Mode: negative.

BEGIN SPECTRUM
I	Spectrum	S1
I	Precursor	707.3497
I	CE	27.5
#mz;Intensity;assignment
59.014;215;C2H3O2-
71.014;189;C3H3O2-
89.025;189;C3H5O3-
101.024;118;C4H5O3-
291.197;273;C18H27O3-
309.207;999;C18H29O4-
310.211;92;
397.135;182;C15H25O12-
415.146;190;C15H27O13-
707.352;163;C33H55O16- (precursor)
END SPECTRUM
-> Best ion formula, uncertain: C33H55O16-. (p = 0.68).

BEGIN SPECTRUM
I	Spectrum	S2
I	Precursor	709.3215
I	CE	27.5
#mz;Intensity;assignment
59.014;103;C2H3O2-
61.988;106;
71.014;74;C3H3O2-
85.030;58;C4H5O2-
209.118;999;C12H17O3-
210.122;49;
227.129;275;C12H19O4-
253.093;76;C9H17O8-
445.207;50;
709.319;179;C33H54ClO14- (precursor)
END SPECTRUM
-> Best ion formula, uncertain: C33H54ClO14-. (p = 0.68).

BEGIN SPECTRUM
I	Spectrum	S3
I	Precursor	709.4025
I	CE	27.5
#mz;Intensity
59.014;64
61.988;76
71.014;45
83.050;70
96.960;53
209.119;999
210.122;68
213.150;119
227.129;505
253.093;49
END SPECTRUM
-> Small ions: 83.050 C5H7O-, 59.014 C2H3O2-. Formula: undetermined. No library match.

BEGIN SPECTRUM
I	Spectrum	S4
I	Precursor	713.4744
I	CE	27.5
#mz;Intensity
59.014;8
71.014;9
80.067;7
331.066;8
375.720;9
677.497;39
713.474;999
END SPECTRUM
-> Small ions: 71.014 C3H3O2-, 59.014 C2H3O2-. Formula: undetermined. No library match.

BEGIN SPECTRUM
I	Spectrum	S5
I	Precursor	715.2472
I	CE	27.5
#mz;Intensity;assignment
108.022;652;C6H4O2-•
109.030;268;C6H5O2-
150.069;137;C9H10O2-•
152.012;699;C7H4O4-•
153.020;338;C7H5O4-
177.019;314;C9H5O4-
315.072;999;C13H15O9-
339.072;496;C15H15O9-
383.062;479;C16H15O11-
511.365;171;
END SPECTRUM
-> Best ion formula, uncertain: C32H43O18-. (p = 0.57).

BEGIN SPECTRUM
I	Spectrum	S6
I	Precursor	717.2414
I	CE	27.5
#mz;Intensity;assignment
61.988;27;
93.035;456;C6H5O-
137.025;999;C7H5O3-
138.028;37;
161.025;17;
166.027;27;
181.051;17;
281.067;85;C13H13O7-
327.087;16;
357.135;22;
END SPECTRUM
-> Best ion formula, uncertain: C35H41O16-. (p = 0.61).

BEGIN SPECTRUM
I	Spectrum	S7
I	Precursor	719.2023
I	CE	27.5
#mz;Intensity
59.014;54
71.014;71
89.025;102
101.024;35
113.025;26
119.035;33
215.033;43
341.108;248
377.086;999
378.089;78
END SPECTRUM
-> Small ions: 89.025 C3H5O3-, 71.014 C3H3O2-, 59.014 C2H3O2-. Formula: undetermined. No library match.

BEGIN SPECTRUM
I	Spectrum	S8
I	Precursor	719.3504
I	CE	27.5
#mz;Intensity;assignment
59.014;60;C2H3O2-
61.988;85;
71.014;61;C3H3O2-
179.108;77;C11H15O2-
197.118;792;C11H17O3-
198.122;63;
209.118;487;C12H17O3-
687.323;999;C33H51O15-
688.326;216;
719.351;260;C34H55O16- (precursor)
END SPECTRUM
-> Best ion formula, uncertain: C34H55O16-. (p = 0.59).

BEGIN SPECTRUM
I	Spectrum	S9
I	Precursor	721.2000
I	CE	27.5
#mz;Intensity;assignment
93.035;75;C6H5O-
135.045;999;C8H7O2-
161.025;63;C9H5O3-
173.046;106;C7H9O5-
179.035;972;C9H7O4-
191.056;314;C7H11O6-
367.103;74;C17H19O9-
503.156;66;C25H27O11-
547.146;131;C26H27O13-
721.198;193;C33H37O18- (precursor)
END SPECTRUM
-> Tentatively COc1cc(C=CC(=O)OCC2OC(Oc3ccc(C=CC(=O)OC4CC(O)(C(=O)O)CC(O)C4O)cc3O)C(O)C(O)C2O)cc(OC)c1O or a related isomer (C33H38O18, [M-H]-). (p = 0.51).

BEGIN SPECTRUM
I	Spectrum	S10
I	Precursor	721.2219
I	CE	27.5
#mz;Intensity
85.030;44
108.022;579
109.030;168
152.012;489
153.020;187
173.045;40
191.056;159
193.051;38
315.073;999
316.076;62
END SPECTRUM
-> Small ions: 109.030 C6H5O2-. Tentative formulas, best first: C31H37N4O16- (97% of fragment height). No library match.

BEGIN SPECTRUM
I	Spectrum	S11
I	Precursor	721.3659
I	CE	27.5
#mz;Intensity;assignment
59.014;147;C2H3O2-
61.988;341;
71.014;143;C3H3O2-
181.123;153;C11H17O2-
199.134;171;C11H19O3-
207.103;288;C12H15O3-
209.118;733;C12H17O3-
225.113;562;C12H17O4-
689.339;999;C33H53O15-
721.363;480;C34H57O16- (precursor)
END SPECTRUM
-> Best ion formula, uncertain: C34H57O16-. (p = 0.81).

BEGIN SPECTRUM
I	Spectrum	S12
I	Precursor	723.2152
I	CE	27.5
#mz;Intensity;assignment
59.014;20;
61.988;26;
71.014;21;
93.035;522;C6H5O-
94.038;18;
101.024;12;
137.025;999;C7H5O3-
138.028;33;
163.040;18;
299.077;37;
END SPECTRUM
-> Best ion formula, uncertain: C33H39O18-. (p = 0.81).
Possible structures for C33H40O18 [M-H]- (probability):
- C=CC1C(OC2OC(COC(C)=O)C(OC(=O)c3cccc(OC4OC(CO)C(O)C(O)C4O)c3)C(OC(C)=O)C2O)OC=C2C(=O)OCCC21 (0.19)
- something else (0.81)

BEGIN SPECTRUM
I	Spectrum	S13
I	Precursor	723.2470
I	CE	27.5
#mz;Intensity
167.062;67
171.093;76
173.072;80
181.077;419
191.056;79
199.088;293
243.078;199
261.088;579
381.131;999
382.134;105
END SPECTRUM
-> Small ions: 173.072 C10H9N2O-, 171.093 C11H11N2-. Tentative formulas, best first: C29H43N2O19- (95% of fragment height). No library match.

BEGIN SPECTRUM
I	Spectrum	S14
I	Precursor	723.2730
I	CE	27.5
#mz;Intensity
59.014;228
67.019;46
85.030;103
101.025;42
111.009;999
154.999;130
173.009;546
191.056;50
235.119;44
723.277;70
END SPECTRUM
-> Tentative formulas, best first: C31H47O19- (91% of fragment height). Assuming C31H47O19-: assigned ions: 235.119 C10H19O6-, 191.056 C7H11O6-, 173.009 C6H5O6-, 111.009 C5H3O3-, 101.025 C4H5O3-, 85.030 C4H5O2-, 67.019 C4H3O-, 59.014 C2H3O2-. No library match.

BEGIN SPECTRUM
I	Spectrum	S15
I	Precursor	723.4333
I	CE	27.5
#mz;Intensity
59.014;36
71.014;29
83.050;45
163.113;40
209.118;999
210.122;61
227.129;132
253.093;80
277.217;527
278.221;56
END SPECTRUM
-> Tentative formulas, best first: C39H63O12- (89% of fragment height). Assuming C39H63O12-: main product ions: 277.217 C18H29O2-, 253.093 C9H17O8-, 227.129 C12H19O4-, 209.118 C12H17O3-, 163.113 C11H15O-, 83.050 C5H7O-. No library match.

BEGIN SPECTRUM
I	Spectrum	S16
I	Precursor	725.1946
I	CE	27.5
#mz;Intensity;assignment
124.017;106;C6H4O3-•
125.025;422;C6H5O3-
149.996;223;
163.040;72;C9H7O3-
168.007;489;C7H4O5-•
328.059;119;C17H12O7-•
331.067;999;C13H15O10-
332.071;72;
399.057;240;C16H15O12-
725.193;139;C32H37O19- (precursor)
END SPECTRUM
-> Best ion formula, uncertain: C32H37O19-. (p = 0.89).

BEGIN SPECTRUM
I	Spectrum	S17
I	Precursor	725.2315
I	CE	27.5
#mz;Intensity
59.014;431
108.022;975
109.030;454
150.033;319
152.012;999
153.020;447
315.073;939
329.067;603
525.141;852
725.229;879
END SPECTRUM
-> Small ions: 109.030 C6H5O2-, 59.014 C2H3O2-. Tentative formulas, best first: C34H37N4O14- (97% of fragment height). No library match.

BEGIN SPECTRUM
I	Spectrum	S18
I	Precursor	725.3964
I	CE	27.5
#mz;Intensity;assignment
59.014;349;C2H3O2-
61.988;155;
71.014;297;C3H3O2-
89.025;248;C3H5O3-
101.025;205;C4H5O3-
113.025;128;C5H5O3-
119.035;91;C4H7O4-
267.233;777;C17H31O2-
397.135;999;C15H25O12-
415.147;318;C15H27O13-
END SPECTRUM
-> Best ion formula, uncertain: C34H61O16-. (p = 0.73).

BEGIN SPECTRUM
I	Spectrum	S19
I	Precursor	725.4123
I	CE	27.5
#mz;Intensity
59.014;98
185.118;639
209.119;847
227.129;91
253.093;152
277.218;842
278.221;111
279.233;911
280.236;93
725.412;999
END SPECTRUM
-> Small ions: 59.014 C2H3O2-. Formula: undetermined. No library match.

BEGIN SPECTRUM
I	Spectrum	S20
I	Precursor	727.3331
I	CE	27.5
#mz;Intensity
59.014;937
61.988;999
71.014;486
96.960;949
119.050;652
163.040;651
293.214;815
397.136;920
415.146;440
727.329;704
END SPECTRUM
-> Small ions: 71.014 C3H3O2-, 59.014 C2H3O2-. Formula: undetermined. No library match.

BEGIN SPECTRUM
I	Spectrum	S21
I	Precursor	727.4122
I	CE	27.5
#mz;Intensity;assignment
59.014;356;C2H3O2-
71.014;250;C3H3O2-
89.025;250;C3H5O3-
101.025;234;C4H5O3-
125.025;102;C6H5O3-
269.249;676;C17H33O2-
270.251;115;
397.135;999;C15H25O12-
398.138;102;
415.147;287;C15H27O13-
END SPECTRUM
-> Best ion formula, uncertain: C34H63O16-. (p = 0.58).

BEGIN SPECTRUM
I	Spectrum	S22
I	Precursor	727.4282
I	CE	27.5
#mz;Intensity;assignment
59.014;357;C2H3O2-
71.014;43;C3H3O2-
169.124;328;C10H17O2-
171.103;832;C9H15O3-
172.107;39;
231.124;36;C11H19O5-
277.218;314;C18H29O2-
278.222;36;
709.417;46;C38H61O12-
727.428;999;C38H63O13- (precursor)
END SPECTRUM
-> Ion C38H63O13-, likely [M-H]- of C38H64O13; structure open. (p = 0.78).

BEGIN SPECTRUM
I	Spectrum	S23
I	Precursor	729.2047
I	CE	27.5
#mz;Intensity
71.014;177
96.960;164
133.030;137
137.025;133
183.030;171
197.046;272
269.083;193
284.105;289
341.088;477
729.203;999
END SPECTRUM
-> Small ions: 71.014 C3H3O2-. Formula: undetermined. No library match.

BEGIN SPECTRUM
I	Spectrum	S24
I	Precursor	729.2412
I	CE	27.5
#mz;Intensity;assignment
121.030;525;C7H5O2-
133.030;291;C8H5O2-
134.038;440;C8H6O2-•
137.025;420;C7H5O3-
178.027;255;C9H6O4-•
369.098;287;C20H17O7-
387.109;428;C20H19O8-
435.145;771;C25H23O7-
519.166;999;C29H27O9-
549.177;354;C30H29O10-
END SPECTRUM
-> Best ion formula, uncertain: C36H41O16-. (p = 0.65).

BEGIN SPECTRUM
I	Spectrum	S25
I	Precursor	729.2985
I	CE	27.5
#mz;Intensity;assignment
59.014;100;C2H3O2-
71.014;89;C3H3O2-
121.030;367;C7H5O2-
123.009;91;
137.025;110;C7H5O3-
153.056;321;C8H9O3-
182.022;73;
197.046;737;C9H9O5-
239.056;150;C11H11O6-
729.299;999;C34H49O17- (precursor)
END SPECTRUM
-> Best ion formula, uncertain: C34H49O17-. (p = 0.82).

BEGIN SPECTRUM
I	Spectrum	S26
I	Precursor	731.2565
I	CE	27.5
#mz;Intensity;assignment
71.014;92;C3H3O2-
123.045;113;C7H7O2-
152.012;113;C7H4O4-•
167.035;383;C8H7O4-
175.040;119;C10H7O3-
190.064;130;C11H10O3-•
205.087;103;C12H13O3-
311.078;999;C14H15O8-
389.161;243;C21H25O7-
731.256;198;C36H43O16- (precursor)
END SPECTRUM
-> Ion C36H43O16-, likely [M-H]- of C36H44O16; structure open. (p = 0.77).

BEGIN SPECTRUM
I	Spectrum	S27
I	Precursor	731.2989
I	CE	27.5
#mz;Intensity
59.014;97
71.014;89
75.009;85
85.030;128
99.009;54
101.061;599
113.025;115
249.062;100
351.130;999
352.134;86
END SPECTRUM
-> Small ions: 113.025 C5H5O3-, 101.061 C5H9O2-, 99.009 C4H3O3-, 85.030 C4H5O2-, 75.009 C2H3O3-, 71.014 C3H3O2-, 59.014 C2H3O2-. Formula: undetermined. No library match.

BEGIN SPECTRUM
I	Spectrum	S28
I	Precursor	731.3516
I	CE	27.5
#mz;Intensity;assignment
59.014;795;C2H3O2-
61.988;999;
71.014;585;C3H3O2-
85.030;289;C4H5O2-
89.025;271;C3H5O3-
101.025;360;C4H5O3-
113.025;332;C5H5O3-
161.046;181;C6H9O5-
627.339;436;C32H51O12-
645.351;430;C32H53O13-
END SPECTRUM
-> Ion formula C35H55O16-; adduct and structure open. (p = 0.95).

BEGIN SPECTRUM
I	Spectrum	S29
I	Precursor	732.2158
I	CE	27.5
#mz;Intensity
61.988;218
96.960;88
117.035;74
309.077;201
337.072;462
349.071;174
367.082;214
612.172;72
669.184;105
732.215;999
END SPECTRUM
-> Formula: undetermined. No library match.

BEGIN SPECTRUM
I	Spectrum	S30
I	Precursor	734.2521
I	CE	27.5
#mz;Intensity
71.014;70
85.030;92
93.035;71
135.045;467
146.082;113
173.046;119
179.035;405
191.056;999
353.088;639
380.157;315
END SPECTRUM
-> Small ions: 173.046 C7H9O5-, 146.082 C6H12NO3-, 93.035 C6H5O-, 85.030 C4H5O2-, 71.014 C3H3O2-. Formula: undetermined. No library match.

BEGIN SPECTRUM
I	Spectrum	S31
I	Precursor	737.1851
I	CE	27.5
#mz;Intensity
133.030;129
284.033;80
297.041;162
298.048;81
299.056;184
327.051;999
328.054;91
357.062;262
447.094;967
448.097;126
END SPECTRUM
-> Tentative formulas, best first: C35H33N2O16- (94% of fragment height). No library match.

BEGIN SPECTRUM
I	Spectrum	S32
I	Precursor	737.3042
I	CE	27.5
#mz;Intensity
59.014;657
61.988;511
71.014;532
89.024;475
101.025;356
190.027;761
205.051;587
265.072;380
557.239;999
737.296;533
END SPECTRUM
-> Small ions: 101.025 C4H5O3-, 89.024 C3H5O3-, 71.014 C3H3O2-, 59.014 C2H3O2-. Commonly read as 89.024 (lactate), though other structures fit. Tentative formulas, best first: C38H49N4O7S2- (100% of fragment height). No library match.

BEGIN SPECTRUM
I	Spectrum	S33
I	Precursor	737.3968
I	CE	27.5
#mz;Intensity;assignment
59.014;601;C2H3O2-
61.988;999;
71.014;436;C3H3O2-
85.030;266;C4H5O2-
101.025;263;C4H5O3-
113.025;177;C5H5O3-
633.387;876;C32H57O12-
634.388;180;
651.396;634;C32H59O13-
693.408;172;C34H61O14-
END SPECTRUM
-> Ion formula C35H61O16-; adduct and structure open. (p = 0.91).

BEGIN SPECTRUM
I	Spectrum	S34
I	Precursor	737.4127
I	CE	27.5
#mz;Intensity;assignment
59.014;59;C2H3O2-
71.014;56;C3H3O2-
101.024;42;C4H5O3-
169.124;54;C10H17O2-
179.108;61;C11H15O2-
197.118;849;C11H17O3-
198.122;45;
253.093;40;C9H17O8-
277.217;349;C18H29O2-
737.412;999;C39H61O13- (precursor)
END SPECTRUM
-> Ion C39H61O13-, likely [M-H]- of C39H62O13; structure open. (p = 0.77).

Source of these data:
Source given for the study: Phyllostachys edulis
Acquired on: Q Exactive
Study: Reference metabolome of Phyllostachys edulis, several tissues, redundant spectra removed
